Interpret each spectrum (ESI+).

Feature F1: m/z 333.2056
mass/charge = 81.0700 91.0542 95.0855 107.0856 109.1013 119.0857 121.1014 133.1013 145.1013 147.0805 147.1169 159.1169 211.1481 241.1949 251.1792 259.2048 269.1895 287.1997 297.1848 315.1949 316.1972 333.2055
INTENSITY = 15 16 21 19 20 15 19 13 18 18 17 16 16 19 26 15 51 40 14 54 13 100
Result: Losses from the precursor: H2O to 315.1949, CH2O2 to 287.1997, CH2O2 + H2O to 269.1895, C2H2O3 to 259.2048. Low-mass fragments fit 159.1169 C12H15+, 147.1169 C11H15+, 145.1013 C11H13+, 133.1013 C10H13+, 121.1014 C9H13+, 119.0857 C9H11+, 109.1013 C8H13+, 107.0856 C8H11+, 95.0855 C7H11+, 91.0542 C7H7+, 81.0700 C6H9+. Possible markers: 91.0542 (benzyl or tropylium). No formula scored well. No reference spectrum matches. Elutes at 2.9 min.

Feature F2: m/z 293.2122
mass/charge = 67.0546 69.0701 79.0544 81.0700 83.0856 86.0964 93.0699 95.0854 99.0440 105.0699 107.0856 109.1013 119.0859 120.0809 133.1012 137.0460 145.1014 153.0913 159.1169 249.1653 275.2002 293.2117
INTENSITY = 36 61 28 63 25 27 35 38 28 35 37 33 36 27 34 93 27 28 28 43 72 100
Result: Low-mass fragments fit 159.1169 C12H15+, 145.1014 C11H13+, 133.1012 C10H13+, 119.0859 C9H11+, 109.1013 C8H13+, 107.0856 C8H11+, 105.0699 C8H9+, 95.0854 C7H11+, 93.0699 C7H9+, 86.0964 C5H12N+, 83.0856 C6H11+, 81.0700 C6H9+, 79.0544 C6H7+, 69.0701 C5H9+, 67.0546 C5H7+. Possible markers: 86.0964 (leucine or isoleucine immonium). No formula scored well. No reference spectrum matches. Elutes at 3.0 min.

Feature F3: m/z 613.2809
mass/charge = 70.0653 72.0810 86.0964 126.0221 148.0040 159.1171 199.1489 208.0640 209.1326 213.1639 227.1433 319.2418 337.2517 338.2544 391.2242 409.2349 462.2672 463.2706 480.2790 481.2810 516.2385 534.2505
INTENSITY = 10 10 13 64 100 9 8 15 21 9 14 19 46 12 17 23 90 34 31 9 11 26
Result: [M+NH4]+ of C26H45NO10S2; a weak lead is 3-Sulfocholyltaurine, CC(CCC(=O)NCCS(=O)(=O)O)C1CCC2C3C(O)CC4CC(OS(=O)(=O)O)CCC4(C)C3CC(O)C12C or something close to it. Class: Steroids and steroid derivatives. This scan alone may not settle the call. Elutes at 3.0 min.
Structure candidates for C26H45NO10S2 [M+NH4]+, most likely first: 0.25 3-Sulfocholyltaurine, CC(CCC(=O)NCCS(=O)(=O)O)C1CCC2C3C(O)CC4CC(OS(=O)(=O)O)CCC4(C)C3CC(O)C12C; 0.12 CC(CCC(=O)NCCS(=O)(=O)O)C1CCC2C3C(OS(=O)(=O)O)CC4CC(O)CCC4(C)C3CC(O)C12C; 0.03 CC(CCC(=O)NCCS(=O)(=O)O)C1CCC2C3C(O)CC4CC(O)CCC4(C)C3CC(OS(=O)(=O)O)C12C (in silico); 0.60 not listed
Assigned peaks: 70.0653 = C4H8N+; 72.0810 = C4H10N+; 86.0964 = C5H12N+; 126.0221 = C2H8NO3S+; 159.1171 = C12H15+; 199.1489 = C15H19+; 208.0640 = C7H14NO4S+; 213.1639 = C16H21+; 227.1433 = C16H19O+; 391.2242 = C18H35N2O5S+; 409.2349 = C18H37N2O6S+; 516.2385 = C25H40O9S+•

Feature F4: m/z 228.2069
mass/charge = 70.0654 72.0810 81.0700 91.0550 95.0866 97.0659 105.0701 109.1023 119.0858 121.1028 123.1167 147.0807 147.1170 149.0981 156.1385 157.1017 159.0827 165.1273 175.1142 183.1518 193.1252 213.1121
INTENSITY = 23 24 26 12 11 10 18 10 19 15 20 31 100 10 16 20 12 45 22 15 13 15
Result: Ion formula probably C12H26N3O+. This spectrum alone may not be enough to confirm it. Elutes at 3.0 min.

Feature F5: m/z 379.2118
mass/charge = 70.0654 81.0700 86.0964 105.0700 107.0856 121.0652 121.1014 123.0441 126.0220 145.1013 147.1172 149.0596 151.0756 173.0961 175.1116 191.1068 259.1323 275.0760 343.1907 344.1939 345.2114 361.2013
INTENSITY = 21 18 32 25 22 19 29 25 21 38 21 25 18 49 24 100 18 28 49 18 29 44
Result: Losses from the precursor: H2O to 361.2013, 2 H2O to 343.1907. Low-mass fragments fit 147.1172 C11H15+, 145.1013 C11H13+, 121.1014 C9H13+, 121.0652 C8H9O+, 107.0856 C8H11+, 105.0700 C8H9+, 86.0964 C5H12N+, 81.0700 C6H9+, 70.0654 C4H8N+. Possible markers: 86.0964 (leucine or isoleucine immonium), 70.0654 (proline immonium). Tentative formulas, best first: C22H27N4O2+ (86% of fragment height). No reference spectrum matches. Elutes at 3.0 min.

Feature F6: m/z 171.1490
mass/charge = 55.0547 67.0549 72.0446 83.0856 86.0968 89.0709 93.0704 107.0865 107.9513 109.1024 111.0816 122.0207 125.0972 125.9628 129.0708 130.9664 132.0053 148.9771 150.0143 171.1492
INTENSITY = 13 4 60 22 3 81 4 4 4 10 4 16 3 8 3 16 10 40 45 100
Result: Tentatively 3-Cyclohexyl-1,1-dimethylurea, CN(C)C(=O)NC1CCCCC1 (C9H18N2O, [M+H]+). Elutes at 3.0 min.
Structure candidates for C9H18N2O [M+H]+, most likely first: 0.62 3-Cyclohexyl-1,1-dimethylurea, CN(C)C(=O)NC1CCCCC1; 0.38 not listed
Assigned peaks: 55.0547 = C4H7+; 67.0549 = C5H7+; 72.0446 = C3H6NO+ (C6H13N lost); 83.0856 = C6H11+ (C3H8N2O lost); 86.0968 = C5H12N+ (C4H7NO lost); 89.0709 = C3H9N2O+ (C6H10 lost); 93.0704 = C7H9+ (C2H10N2O lost); 107.0865 = C8H11+ (CH8N2O lost); 171.1492 = precursor

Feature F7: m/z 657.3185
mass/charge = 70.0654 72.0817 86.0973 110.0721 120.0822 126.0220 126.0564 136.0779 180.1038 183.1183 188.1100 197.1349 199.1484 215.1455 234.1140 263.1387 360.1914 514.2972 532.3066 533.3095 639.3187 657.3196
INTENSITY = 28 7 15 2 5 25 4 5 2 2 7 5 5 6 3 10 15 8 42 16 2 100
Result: Low-mass fragments fit 86.0973 C5H12N+, 72.0817 C4H10N+, 70.0654 C4H8N+. Possible markers: 86.0973 (leucine or isoleucine immonium), 70.0654 (proline immonium). No formula scored well. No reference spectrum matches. Elutes at 3.0 min.

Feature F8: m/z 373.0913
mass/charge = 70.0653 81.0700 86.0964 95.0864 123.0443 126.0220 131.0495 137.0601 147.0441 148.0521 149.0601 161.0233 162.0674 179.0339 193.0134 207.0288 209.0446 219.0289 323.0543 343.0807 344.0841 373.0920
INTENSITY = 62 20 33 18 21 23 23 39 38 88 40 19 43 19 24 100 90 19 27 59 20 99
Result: Losses from the precursor: CH2O to 343.0807. Low-mass fragments fit 123.0443 C7H7O2+, 95.0864 C7H11+, 86.0964 C5H12N+, 81.0700 C6H9+, 70.0653 C4H8N+. Possible markers: 86.0964 (leucine or isoleucine immonium), 70.0653 (proline immonium). Tentative formulas, best first: C11H21N2O10S+ (96% of fragment height). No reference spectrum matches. Elutes at 3.0 min.

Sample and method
Source: Mus musculus
Instrument: Q-Exactive
Preparation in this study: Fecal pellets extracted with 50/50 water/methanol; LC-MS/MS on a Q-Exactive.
This injection: cage: 1; extract: 50/50 water/methanol; dose: 8 weeks; latitude and longitude as deposited: 32.84 N, 117.26 W; medium: high-fat diet; setting: In chamber; treatment: intermittent hypoxia (IHH); material: feces; time: collection 12; genotype: LDLR knockout
Study: Mouse Fecal Metabolites
